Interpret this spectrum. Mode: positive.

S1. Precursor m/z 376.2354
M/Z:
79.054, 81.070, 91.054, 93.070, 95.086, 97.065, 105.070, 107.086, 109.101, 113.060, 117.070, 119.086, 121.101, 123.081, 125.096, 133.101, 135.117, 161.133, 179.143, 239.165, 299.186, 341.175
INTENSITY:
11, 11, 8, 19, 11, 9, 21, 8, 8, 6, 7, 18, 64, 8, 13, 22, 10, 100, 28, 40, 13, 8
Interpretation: C18H34NO7+; most likely C18H30O7 as [M+NH4]+. No structure assigned. A better scan would help confirm this. (p = 0.91). Observed at 4.3 min.
Peaks: 299.186: C16H27O5+ loss of C2H7NO2; 239.165: C14H23O3+; 179.143: C12H19O+; 161.133: C12H17+; 135.117: C10H15+; 133.101: C10H13+; 125.096: C8H13O+; 123.081: C8H11O+; 121.101: C9H13+; 119.086: C9H11+; 117.070: C9H9+; 113.060: C6H9O2+; 109.101: C8H13+; 107.086: C8H11+; 105.070: C8H9+; 97.065: C6H9O+; 95.086: C7H11+; 93.070: C7H9+; 91.054: C7H7+; 81.070: C6H9+; 79.054: C6H7+

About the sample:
Species: Marinobacter
Instrument: Q Exactive
Preparation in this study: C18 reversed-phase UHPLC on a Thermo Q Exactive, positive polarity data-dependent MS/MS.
Data set: Bacterial inhibitory zone exp 20190118
